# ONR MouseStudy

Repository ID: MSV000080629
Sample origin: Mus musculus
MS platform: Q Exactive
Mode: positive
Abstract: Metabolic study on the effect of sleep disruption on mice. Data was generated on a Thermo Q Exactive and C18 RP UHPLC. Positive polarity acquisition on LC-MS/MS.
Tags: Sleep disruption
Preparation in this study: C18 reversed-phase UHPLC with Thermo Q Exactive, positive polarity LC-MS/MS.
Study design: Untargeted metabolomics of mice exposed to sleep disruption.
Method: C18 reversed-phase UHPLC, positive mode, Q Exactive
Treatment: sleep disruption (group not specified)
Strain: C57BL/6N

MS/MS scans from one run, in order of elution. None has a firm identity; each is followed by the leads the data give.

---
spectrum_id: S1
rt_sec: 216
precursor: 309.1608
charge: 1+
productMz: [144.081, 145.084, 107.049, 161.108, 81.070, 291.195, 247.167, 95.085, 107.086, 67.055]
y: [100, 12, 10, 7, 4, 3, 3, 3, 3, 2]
Best ion formula, uncertain: C19H21N2O2+.
Peak assignments: 107.049 = C7H7O+ | 144.081 = C10H10N+ (loss of C9H11NO2) | 161.108 = C10H13N2+ (loss of C9H8O2)

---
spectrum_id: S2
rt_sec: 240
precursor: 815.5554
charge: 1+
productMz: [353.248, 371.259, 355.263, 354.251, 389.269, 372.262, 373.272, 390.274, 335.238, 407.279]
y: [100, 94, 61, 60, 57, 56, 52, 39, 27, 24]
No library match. No confident formula.

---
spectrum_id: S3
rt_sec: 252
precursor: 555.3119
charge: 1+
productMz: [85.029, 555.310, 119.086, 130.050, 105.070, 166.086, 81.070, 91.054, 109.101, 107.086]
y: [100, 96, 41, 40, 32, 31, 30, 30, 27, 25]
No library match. No confident formula. Fragments with one fitting formula: 130.050 C5H8NO3+, 119.086 C9H11+, 109.101 C8H13+, 107.086 C8H11+, 105.070 C8H9+, 91.054 C7H7+, 85.029 C4H5O2+, 81.070 C6H9+. Possible markers: 91.054 (benzyl or tropylium).

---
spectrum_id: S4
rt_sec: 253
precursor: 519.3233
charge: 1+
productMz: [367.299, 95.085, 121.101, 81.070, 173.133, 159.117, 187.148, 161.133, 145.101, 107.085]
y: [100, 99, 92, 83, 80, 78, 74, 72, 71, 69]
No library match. Tentative formulas, best first: C30H48O5P+ (score 0.24, explains 95%); C29H47N2O4S+ (score 0.08, explains 95%). Fragments with one fitting formula: 173.133 C13H17+, 161.133 C12H17+, 159.117 C12H15+, 145.101 C11H13+, 107.085 C8H11+, 95.085 C7H11+, 81.070 C6H9+.

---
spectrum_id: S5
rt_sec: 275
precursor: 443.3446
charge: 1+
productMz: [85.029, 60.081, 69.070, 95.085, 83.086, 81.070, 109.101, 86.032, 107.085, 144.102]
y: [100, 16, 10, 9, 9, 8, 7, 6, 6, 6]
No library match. No confident formula. Fragments with one fitting formula: 144.102 C7H14NO2+, 109.101 C8H13+, 107.085 C8H11+, 95.085 C7H11+, 85.029 C4H5O2+, 83.086 C6H11+, 81.070 C6H9+, 69.070 C5H9+, 60.081 C3H10N+. Possible markers: 85.029 (the acylcarnitine marker).

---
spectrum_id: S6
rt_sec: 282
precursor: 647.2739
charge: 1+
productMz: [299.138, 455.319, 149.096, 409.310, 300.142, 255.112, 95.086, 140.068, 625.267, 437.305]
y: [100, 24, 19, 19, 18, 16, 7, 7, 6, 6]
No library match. No confident formula. Fragments with one fitting formula: 149.096 C10H13O+, 95.086 C7H11+.
